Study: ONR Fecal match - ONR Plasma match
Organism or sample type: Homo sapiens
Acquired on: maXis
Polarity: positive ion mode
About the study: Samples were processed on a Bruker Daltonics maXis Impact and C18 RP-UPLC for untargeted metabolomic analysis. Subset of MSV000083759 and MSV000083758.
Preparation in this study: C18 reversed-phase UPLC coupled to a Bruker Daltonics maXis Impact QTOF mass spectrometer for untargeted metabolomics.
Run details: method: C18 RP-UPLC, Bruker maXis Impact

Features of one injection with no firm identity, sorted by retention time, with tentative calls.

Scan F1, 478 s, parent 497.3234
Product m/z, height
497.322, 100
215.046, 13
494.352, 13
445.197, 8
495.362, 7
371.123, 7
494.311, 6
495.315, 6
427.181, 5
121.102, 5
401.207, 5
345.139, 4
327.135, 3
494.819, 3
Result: Not annotated.

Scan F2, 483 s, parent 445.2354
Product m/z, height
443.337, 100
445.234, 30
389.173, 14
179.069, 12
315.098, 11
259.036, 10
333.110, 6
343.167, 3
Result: Best ion formula, uncertain: C20H39NaO7P+. Much of the strong signal is not assigned to this ion.

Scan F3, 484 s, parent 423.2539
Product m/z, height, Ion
180.991, 100, C4H6O6P+
162.980, 37, C4H4O5P+
152.996, 28, C3H6O5P+
134.985, 19, C3H4O4P+
199.001, 5, C4H8O7P+
181.994, 5, 
237.052, 4, C8H14O6P+
Result: [M+H]+ of C20H39O7P; best candidate, uncertain: dibutyl 2-dibutoxyphosphorylbutanedioate, CCCCOC(=O)CC(C(=O)OCCCC)P(=O)(OCCCC)OCCCC. This scan alone may not settle the call.
Ranked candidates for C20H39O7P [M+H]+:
- 0.58 dibutyl 2-dibutoxyphosphorylbutanedioate, CCCCOC(=O)CC(C(=O)OCCCC)P(=O)(OCCCC)OCCCC
- 0.42 none of these

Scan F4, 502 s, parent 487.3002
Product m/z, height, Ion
375.174, 100, C21H28O4P+
319.111, 70, C17H20O4P+
263.048, 36, 
376.179, 23, 
320.115, 12, 
485.115, 11, 
264.053, 8, 
485.322, 8, 
431.240, 8, C25H36O4P+
321.118, 5, 
123.044, 5, 
83.086, 4, C6H11+
149.095, 3, 
293.211, 3, 
Result: [M+H]+ of C29H43O4P; best candidate, uncertain: CC(C)(C)c1cc2c(c(C(C)(C)C)c1)OP(=O)(O)Oc1c(cc(C(C)(C)C)cc1C(C)(C)C)C2. Class: Organic phosphoric acids and derivatives.
Ranked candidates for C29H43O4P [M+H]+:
- 0.57 CC(C)(C)c1cc2c(c(C(C)(C)C)c1)OP(=O)(O)Oc1c(cc(C(C)(C)C)cc1C(C)(C)C)C2
- 0.43 none of these

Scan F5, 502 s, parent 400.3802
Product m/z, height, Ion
311.297, 100, C20H39O2+
312.300, 16, 
400.381, 12, C24H50NO3+ (precursor)
135.113, 4, 
309.278, 4, 
Result: [M]+ of C24H50NO3; a weak lead is 2-hydroxyethyl-dimethyl-(2-octadecanoyloxyethyl)azanium, CCCCCCCCCCCCCCCCCC(=O)OCC[N+](C)(C)CCO or something close to it.
Ranked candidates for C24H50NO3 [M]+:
- 0.59 2-hydroxyethyl-dimethyl-(2-octadecanoyloxyethyl)azanium, CCCCCCCCCCCCCCCCCC(=O)OCC[N+](C)(C)CCO
- 0.41 none of these

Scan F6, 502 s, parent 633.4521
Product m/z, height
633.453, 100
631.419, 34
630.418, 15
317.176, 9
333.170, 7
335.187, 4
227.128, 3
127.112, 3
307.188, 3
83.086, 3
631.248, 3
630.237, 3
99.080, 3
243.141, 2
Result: By mass alone: 83.086 C6H11+.

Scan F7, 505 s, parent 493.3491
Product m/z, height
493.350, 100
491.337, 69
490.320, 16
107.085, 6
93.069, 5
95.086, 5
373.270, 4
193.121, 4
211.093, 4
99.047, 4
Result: Best ion formula, uncertain: C27H50NaO6+.

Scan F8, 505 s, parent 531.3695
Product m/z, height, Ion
531.370, 100, C30H52NaO6+ (precursor)
529.353, 64, 
233.116, 62, 
321.243, 19, 
234.117, 9, 
261.154, 8, 
319.227, 8, 
235.132, 7, 
83.086, 6, C6H11+
528.345, 6, 
109.102, 6, C8H13+
213.112, 6, 
135.120, 6, 
251.126, 5, 
Result: Likely formula C30H52O6 ([M+Na]+, ion C30H52NaO6+). This scan alone may not settle the call.

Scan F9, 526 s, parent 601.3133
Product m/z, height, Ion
601.313, 100, C28H51NaO10P+ (precursor)
315.099, 46, 
259.037, 21, 
499.245, 19, 
545.251, 18, C24H43NaO10P+
527.238, 16, C24H41NaO9P+
471.179, 16, C20H33NaO9P+
179.068, 12, C8H12NaO3+
599.403, 7, 
443.184, 7, C19H33NaO8P+
546.253, 6, 
427.355, 6, C27H48NaO2+
500.247, 5, 
501.260, 5, 
Result: Likely formula C28H51O10P ([M+Na]+, ion C28H51NaO10P+).

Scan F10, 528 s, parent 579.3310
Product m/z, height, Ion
262.997, 100, 
180.991, 67, C4H6O6P+
234.999, 34, C7H8O7P+
577.406, 27, 
244.984, 24, C8H6O7P+
237.053, 17, 
216.990, 16, C7H6O6P+
219.008, 13, 
319.058, 12, 
162.979, 11, C4H4O5P+
264.000, 9, 
449.197, 7, C20H34O9P+
576.401, 6, 
393.133, 6, C16H26O9P+
Result: Best ion formula, uncertain: C28H52O10P+.

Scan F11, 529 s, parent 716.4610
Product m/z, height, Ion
716.463, 100, C34H70NO12S+ (precursor)
283.265, 7, C18H35O2+
713.461, 4, 
171.104, 2, C9H15O3+
227.129, 2, C12H19O4+
401.228, 2, 
714.450, 1, 
245.139, 1, 
177.110, 1, 
695.482, 1, 
371.242, 1, 
713.381, 1, 
107.086, 1, C8H11+
417.217, 1, C17H37O9S+
Result: Best ion formula, uncertain: C34H70NO12S+. This scan alone may not settle the call.

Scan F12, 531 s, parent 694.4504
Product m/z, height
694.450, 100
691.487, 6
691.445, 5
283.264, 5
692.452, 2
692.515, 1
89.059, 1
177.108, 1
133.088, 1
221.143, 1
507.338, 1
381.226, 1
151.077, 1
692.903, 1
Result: By mass alone: 89.059 C4H9O2+.

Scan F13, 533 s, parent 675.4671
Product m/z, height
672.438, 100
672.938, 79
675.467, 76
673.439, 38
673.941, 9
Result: Best ion formula, uncertain: C34H68NaO11+.

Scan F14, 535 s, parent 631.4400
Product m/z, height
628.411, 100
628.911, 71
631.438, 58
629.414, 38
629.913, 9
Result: Best ion formula, uncertain: C32H64NaO10+.

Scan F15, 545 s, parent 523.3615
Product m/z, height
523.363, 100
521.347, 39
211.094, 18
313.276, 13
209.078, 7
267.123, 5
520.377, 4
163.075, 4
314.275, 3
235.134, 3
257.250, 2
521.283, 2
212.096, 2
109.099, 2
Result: The ion is C28H52NaO7+.
